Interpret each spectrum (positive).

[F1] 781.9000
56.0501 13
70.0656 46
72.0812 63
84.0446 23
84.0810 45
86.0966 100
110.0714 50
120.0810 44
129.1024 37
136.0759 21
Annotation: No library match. Formula: undetermined. Small ions: 136.0759 C8H10NO+, 120.0810 C8H10N+, 110.0714 C5H8N3+, 86.0966 C5H12N+, 84.0810 C5H10N+, 84.0446 C4H6NO+, 72.0812 C4H10N+, 70.0656 C4H8N+, 56.0501 C3H6N+. Elutes at 283 s.

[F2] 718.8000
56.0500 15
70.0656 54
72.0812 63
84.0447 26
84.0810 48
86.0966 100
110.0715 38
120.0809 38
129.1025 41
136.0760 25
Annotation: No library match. Formula: undetermined. Small ions: 136.0760 C8H10NO+, 120.0809 C8H10N+, 110.0715 C5H8N3+, 86.0966 C5H12N+, 84.0810 C5H10N+, 84.0447 C4H6NO+, 72.0812 C4H10N+, 70.0656 C4H8N+, 56.0500 C3H6N+. Elutes at 293 s.

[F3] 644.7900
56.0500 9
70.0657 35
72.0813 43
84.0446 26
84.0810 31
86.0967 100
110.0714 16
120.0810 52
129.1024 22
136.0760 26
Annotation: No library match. Formula: undetermined. Small ions: 136.0760 C8H10NO+, 120.0810 C8H10N+, 110.0714 C5H8N3+, 86.0967 C5H12N+, 84.0810 C5H10N+, 84.0446 C4H6NO+, 72.0813 C4H10N+, 70.0657 C4H8N+, 56.0500 C3H6N+. Elutes at 316 s.

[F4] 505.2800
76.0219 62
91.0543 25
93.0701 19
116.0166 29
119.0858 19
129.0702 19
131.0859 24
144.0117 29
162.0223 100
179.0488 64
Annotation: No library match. Formula: undetermined. Small ions: 131.0859 C10H11+, 129.0702 C10H9+, 119.0858 C9H11+, 93.0701 C7H9+, 91.0543 C7H7+. Elutes at 332 s.

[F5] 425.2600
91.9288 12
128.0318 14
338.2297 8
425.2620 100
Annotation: C20H38N2NaO6+; most likely C20H38N2O6 as [M+Na]+. No structure assigned. Class: Carboxylic acids and derivatives. Another ion of the same compound would help confirm this. Elutes at 341 s.
Annotated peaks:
- 128.0318 C3H7NNaO3+
- 338.2297 C17H33NNaO4+ (loss of C3H5NO2)
- 425.2620 C20H38N2NaO6+ (precursor)

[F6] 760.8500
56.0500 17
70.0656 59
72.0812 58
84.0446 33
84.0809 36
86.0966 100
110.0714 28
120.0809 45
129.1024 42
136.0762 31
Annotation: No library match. Formula: undetermined. Small ions: 136.0762 C8H10NO+, 120.0809 C8H10N+, 110.0714 C5H8N3+, 86.0966 C5H12N+, 84.0809 C5H10N+, 84.0446 C4H6NO+, 72.0812 C4H10N+, 70.0656 C4H8N+, 56.0500 C3H6N+. Elutes at 346 s.

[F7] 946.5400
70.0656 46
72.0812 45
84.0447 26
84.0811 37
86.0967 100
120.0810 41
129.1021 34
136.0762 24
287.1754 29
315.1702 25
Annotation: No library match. Formula: undetermined. Small ions: 136.0762 C8H10NO+, 120.0810 C8H10N+, 86.0967 C5H12N+, 84.0811 C5H10N+, 84.0447 C4H6NO+, 72.0812 C4H10N+, 70.0656 C4H8N+. Elutes at 352 s.

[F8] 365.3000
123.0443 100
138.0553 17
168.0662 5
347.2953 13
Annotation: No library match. Formula: undetermined. Small ions: 138.0553 C7H8NO2+, 123.0443 C7H7O2+. Elutes at 363 s.

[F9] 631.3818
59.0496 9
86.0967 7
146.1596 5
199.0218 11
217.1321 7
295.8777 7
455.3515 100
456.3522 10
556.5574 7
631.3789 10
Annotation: C34H56NaO9+; most likely C34H56O9 as [M+Na]+. No structure assigned. Elutes at 416 s.
Annotated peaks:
- 59.0496 C3H7O+
- 199.0218 C6H8NaO6+
- 455.3515 C28H48NaO3+
- 631.3789 C34H56NaO9+ (precursor)

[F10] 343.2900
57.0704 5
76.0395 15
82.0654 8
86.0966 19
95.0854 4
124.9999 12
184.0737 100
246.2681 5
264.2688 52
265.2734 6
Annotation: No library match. Formula: undetermined. Small ions: 86.0966 C5H12N+, 82.0654 C5H8N+, 76.0395 C2H6NO2+, 57.0704 C4H9+. Elutes at 437 s.

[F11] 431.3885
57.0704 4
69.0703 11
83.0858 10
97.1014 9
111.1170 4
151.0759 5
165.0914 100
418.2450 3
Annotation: [M+H]+ of C29H50O2; a weak lead is alpha-Tocopherol, Cc1c(C)c2c(c(C)c1O)CCC(C)(CCCC(C)CCCC(C)CCCC(C)C)O2 or something close to it. Class: Prenol lipids. Elutes at 449 s.
Annotated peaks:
- 57.0704 C4H9+
- 69.0703 C5H9+
- 83.0858 C6H11+
- 97.1014 C7H13+
- 151.0759 C9H11O2+
- 165.0914 C10H13O2+
Possible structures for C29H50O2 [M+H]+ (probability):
- alpha-Tocopherol, Cc1c(C)c2c(c(C)c1O)CCC(C)(CCCC(C)CCCC(C)CCCC(C)C)O2: 0.63
- COc1cc2c(c(C)c1C)OC(C)(CCCC(C)CCCC(C)CCCC(C)C)CC2: 0.03
- other: 0.34

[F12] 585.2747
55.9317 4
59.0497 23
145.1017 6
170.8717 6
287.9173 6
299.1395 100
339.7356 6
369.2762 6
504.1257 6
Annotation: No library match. Formula: undetermined. Small ions: 145.1017 C11H13+, 59.0497 C3H7O+. Elutes at 518 s.

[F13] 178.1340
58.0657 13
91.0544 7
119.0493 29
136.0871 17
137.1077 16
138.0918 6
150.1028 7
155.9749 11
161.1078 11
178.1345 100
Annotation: Ion formula probably C10H16N3+. This scan alone may not settle the call. Elutes at 707 s.
Annotated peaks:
- 58.0657 C3H8N+
- 91.0544 C7H7+ (loss of C3H9N3)
- 136.0871 C7H10N3+ (loss of C3H6)
- 137.1077 C8H13N2+ (loss of C2H3N)
- 150.1028 C8H12N3+ (loss of C2H4)
- 161.1078 C10H13N2+ (loss of NH3)
- 178.1345 C10H16N3+ (precursor)

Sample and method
Species: Mus musculus
Instrument: Q Exactive
Preparation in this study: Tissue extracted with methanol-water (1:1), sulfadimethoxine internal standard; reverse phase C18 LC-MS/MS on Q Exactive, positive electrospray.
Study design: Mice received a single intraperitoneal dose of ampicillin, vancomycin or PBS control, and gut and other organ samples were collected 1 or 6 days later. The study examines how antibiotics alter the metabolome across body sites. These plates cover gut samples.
Extract: methanol-water (1:1)
Method: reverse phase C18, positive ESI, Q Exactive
Material: caecum
Data set: ABX 3D Mouse Plates 1-16
Repository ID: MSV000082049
